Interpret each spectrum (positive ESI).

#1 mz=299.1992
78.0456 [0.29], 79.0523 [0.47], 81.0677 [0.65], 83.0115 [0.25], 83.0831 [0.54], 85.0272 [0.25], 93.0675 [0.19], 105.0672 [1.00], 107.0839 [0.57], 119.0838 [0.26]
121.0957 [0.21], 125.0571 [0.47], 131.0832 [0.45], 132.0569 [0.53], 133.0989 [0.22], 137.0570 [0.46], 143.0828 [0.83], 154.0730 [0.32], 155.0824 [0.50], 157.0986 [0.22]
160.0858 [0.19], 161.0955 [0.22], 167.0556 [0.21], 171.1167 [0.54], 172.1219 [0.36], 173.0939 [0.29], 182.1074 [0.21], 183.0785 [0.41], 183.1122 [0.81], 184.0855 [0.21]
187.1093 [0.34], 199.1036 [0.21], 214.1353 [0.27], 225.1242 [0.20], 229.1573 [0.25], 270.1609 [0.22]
Best ion formula, uncertain: C20H27O2+. Some main peaks are unassigned, so the spectrum may be mixed. RT 11.1 min.

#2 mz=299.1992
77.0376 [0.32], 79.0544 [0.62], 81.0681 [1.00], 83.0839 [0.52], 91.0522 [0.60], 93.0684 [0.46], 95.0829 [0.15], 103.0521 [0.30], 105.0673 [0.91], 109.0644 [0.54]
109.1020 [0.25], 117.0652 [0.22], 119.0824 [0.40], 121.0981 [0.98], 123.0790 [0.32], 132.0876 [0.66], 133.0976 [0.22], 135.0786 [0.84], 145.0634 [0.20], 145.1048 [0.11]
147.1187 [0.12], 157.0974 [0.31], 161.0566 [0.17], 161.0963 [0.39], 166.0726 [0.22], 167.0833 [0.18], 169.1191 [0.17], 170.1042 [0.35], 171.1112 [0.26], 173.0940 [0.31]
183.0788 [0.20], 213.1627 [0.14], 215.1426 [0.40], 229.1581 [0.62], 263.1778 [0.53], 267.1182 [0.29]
Ion formula C20H27O2+; adduct and structure open. Some main peaks are unassigned, so the spectrum may be mixed. RT 11.0 min.

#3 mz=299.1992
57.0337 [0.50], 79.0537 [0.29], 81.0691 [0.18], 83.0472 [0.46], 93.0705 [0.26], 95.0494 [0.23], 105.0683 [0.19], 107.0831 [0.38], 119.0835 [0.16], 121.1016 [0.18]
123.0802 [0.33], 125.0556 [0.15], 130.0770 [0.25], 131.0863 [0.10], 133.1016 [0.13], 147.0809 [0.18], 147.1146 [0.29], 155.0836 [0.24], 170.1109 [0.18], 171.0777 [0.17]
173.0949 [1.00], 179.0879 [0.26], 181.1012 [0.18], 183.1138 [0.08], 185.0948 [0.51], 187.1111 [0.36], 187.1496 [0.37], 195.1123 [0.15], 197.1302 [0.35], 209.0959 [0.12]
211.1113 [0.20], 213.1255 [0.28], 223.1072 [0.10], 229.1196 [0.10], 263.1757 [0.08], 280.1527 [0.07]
Best ion formula, uncertain: C20H27O2+. RT 11.0 min.

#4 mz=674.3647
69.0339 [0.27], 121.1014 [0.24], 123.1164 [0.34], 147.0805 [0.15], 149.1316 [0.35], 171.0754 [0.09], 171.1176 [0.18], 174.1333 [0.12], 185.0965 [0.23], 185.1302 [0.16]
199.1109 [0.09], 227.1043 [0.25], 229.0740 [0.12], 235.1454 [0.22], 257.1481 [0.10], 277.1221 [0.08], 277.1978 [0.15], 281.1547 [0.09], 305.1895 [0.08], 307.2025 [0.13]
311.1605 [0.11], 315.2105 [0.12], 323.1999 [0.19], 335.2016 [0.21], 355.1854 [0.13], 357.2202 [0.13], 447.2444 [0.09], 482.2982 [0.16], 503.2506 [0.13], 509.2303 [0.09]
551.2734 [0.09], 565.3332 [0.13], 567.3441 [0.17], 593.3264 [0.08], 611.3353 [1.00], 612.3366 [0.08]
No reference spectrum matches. No confident formula. Low-mass fragments fit 171.1176 C13H15+, 123.1164 C9H15+, 69.0339 C4H5O+. RT 11.1 min.

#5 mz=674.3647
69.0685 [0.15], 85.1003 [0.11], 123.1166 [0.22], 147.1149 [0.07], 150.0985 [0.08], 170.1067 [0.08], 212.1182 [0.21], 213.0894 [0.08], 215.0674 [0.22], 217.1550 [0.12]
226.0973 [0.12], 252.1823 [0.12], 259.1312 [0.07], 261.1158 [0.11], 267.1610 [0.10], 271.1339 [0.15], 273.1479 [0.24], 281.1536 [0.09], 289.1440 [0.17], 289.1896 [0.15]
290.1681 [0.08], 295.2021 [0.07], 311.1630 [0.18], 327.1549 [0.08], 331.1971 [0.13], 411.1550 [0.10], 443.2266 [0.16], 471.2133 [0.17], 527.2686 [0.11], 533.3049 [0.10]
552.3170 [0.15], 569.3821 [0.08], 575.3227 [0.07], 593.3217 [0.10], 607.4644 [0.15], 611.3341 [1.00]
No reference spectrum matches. Candidate ion formulas, none certain: C32H56N3O10S+ (score 0.09, explains 91%). Low-mass fragments fit 123.1166 C9H15+. RT 11.1 min.

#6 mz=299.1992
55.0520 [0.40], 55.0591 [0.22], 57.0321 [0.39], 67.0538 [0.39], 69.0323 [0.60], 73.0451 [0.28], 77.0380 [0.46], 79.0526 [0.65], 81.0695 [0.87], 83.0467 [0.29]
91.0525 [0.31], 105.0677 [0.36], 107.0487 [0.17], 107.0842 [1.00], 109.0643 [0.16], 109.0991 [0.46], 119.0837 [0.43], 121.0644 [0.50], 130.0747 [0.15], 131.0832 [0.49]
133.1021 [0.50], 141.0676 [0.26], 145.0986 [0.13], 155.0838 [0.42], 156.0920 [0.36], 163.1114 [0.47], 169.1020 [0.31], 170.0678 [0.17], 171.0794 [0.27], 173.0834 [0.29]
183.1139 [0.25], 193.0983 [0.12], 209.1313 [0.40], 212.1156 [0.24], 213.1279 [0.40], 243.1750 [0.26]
Ion formula C20H27O2+; adduct and structure open. RT 11.1 min.

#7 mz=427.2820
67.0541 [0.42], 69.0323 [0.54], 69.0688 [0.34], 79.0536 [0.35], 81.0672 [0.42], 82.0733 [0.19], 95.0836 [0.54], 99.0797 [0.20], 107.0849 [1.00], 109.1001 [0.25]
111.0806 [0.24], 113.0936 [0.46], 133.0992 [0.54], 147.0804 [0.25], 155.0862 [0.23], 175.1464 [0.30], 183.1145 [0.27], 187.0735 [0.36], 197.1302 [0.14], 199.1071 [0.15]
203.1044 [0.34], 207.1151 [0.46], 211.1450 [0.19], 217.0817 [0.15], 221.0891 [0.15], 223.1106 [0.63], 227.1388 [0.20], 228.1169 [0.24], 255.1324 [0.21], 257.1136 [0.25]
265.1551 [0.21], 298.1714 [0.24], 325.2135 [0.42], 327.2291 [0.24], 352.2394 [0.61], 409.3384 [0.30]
Best ion formula, uncertain: C27H39O4+. RT 11.0 min.

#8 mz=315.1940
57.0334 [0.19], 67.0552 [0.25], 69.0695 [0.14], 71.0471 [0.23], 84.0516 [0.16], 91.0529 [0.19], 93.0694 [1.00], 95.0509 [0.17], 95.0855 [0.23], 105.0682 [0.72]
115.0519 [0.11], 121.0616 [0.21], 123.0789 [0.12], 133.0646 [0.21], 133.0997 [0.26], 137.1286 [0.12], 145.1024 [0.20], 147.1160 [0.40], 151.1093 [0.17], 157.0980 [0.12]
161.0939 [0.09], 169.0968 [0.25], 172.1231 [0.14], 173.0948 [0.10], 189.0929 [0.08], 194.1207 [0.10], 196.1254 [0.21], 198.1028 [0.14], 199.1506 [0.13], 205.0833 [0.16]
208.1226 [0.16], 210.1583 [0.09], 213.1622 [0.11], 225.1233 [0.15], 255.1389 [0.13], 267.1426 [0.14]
Ion formula C20H27O3+; adduct and structure open. RT 11.0 min.

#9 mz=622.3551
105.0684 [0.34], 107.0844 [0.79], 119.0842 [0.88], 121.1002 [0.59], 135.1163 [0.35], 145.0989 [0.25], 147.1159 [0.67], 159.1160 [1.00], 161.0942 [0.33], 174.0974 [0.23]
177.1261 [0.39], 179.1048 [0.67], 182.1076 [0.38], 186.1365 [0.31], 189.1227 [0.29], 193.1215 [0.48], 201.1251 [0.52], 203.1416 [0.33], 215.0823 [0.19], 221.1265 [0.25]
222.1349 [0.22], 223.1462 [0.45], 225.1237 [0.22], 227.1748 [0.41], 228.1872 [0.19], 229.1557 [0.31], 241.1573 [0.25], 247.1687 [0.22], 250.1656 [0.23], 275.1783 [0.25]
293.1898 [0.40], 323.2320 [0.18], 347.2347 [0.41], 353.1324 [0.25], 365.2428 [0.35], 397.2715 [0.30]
Best ion formula, uncertain: C33H52NO10+. This ion alone may not settle the call. RT 11.1 min.

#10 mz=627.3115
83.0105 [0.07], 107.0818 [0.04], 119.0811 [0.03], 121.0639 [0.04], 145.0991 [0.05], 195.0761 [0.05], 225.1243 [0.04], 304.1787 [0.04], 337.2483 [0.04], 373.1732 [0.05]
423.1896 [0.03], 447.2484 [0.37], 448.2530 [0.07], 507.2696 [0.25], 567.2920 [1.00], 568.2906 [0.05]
Likely formula C33H48O10 ([M+Na]+, ion C33H48NaO10+). RT 11.1 min.
Peaks:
83.0105: C2H4NaO2+
121.0639: C8H9O+
507.2696: C29H40NaO6+
567.2920: C31H44NaO8+ (C2H4O2 lost)

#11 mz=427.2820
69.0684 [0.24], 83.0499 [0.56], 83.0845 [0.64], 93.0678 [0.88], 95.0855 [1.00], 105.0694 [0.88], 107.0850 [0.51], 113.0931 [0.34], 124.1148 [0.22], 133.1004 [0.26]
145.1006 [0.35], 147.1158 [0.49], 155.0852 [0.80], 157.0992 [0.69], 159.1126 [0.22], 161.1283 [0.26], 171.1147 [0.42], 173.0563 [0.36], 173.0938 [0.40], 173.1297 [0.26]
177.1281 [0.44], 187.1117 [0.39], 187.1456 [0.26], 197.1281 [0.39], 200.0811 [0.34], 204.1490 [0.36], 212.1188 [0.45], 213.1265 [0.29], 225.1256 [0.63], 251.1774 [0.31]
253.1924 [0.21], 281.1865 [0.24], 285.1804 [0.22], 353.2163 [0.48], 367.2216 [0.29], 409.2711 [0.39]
Best ion formula, uncertain: C27H39O4+. RT 11.0 min.

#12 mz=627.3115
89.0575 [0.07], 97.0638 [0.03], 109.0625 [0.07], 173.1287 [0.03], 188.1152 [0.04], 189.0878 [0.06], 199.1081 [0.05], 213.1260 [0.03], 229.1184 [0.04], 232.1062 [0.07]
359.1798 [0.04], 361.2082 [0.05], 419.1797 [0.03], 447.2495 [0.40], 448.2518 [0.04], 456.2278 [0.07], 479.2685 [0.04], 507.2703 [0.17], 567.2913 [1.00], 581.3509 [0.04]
Likely formula C33H48O10 ([M+Na]+, ion C33H48NaO10+). This scan alone may not settle the call. RT 11.1 min.
Peaks:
109.0625: C5H10NaO+
189.0878: C10H14NaO2+
447.2495: C27H36NaO4+
507.2703: C29H40NaO6+
567.2913: C31H44NaO8+ (C2H4O2 lost)

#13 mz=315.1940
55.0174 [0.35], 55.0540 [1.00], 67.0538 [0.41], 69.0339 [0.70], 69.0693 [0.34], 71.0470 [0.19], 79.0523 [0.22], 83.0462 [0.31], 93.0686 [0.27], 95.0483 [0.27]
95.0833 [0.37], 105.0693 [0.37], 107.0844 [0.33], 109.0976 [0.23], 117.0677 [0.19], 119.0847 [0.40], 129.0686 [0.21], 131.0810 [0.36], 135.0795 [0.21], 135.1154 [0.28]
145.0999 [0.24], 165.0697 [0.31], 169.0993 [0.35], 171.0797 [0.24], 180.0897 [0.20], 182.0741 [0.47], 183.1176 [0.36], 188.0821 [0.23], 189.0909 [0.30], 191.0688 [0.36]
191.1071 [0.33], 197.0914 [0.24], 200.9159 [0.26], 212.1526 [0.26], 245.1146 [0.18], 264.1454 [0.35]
Ion formula C20H27O3+; adduct and structure open. RT 11.0 min.

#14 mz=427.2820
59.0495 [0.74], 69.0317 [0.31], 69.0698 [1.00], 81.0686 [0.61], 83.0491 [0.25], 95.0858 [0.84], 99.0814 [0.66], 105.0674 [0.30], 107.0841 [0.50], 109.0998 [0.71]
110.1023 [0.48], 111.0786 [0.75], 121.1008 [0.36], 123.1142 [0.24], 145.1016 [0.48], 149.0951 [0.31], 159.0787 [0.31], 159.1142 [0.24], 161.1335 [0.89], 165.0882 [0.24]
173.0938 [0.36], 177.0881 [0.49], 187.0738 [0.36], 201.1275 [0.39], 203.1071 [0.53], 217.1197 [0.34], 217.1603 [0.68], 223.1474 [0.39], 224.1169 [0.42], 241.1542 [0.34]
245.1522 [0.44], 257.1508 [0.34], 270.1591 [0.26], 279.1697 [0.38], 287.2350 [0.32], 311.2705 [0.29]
Best ion formula, uncertain: C27H39O4+. RT 11.0 min.

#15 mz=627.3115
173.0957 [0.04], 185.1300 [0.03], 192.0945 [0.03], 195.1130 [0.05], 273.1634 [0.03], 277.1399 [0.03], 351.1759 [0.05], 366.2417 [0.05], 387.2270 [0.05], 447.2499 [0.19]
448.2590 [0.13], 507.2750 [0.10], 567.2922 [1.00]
Best ion formula, uncertain: C33H48NaO10+. RT 11.1 min.
Peaks:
447.2499: C27H36NaO4+
448.2590: C27H37NaO4+•
507.2750: C31H39O6+
567.2922: C31H44NaO8+ (C2H4O2 lost)

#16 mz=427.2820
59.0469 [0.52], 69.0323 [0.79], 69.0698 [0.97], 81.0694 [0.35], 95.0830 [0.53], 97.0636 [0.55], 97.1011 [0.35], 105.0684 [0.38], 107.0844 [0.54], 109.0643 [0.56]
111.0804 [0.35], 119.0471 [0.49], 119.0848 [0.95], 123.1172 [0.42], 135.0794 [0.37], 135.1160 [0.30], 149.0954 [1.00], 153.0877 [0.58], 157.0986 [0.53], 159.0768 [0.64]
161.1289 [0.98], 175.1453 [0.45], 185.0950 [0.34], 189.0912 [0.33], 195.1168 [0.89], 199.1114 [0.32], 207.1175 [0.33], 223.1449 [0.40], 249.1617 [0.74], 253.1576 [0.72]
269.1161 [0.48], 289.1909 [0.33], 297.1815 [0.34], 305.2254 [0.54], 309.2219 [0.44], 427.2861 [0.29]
Best ion formula, uncertain: C27H39O4+. RT 11.1 min.

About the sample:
Organism or sample type: Sandwithia guyanensis
MS platform: 6520 Quadrupole Time-of-Flight LC/MS
Preparation in this study: Bark extract fractionated chromatographically; fractions analysed by LC-MS/MS in positive mode on an Agilent 6520 QTOF.
Fraction: F5
Material: bark
Project: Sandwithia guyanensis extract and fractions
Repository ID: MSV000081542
